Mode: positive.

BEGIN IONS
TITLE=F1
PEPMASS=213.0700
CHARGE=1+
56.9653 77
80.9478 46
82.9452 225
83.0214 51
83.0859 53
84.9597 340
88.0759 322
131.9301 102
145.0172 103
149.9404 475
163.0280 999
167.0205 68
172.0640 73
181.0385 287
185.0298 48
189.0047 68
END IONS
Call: Small ions: 88.0759 C4H10NO+, 83.0859 C6H11+. Formula: undetermined. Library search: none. tR 1.1 min.

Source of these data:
Source given for the study: environmental samples
Mass spectrometer: Q Exactive
Preparation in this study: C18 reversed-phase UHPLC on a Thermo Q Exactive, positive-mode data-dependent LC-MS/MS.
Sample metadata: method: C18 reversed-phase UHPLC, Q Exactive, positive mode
Project: EMP 500 Metabolomics
Keywords: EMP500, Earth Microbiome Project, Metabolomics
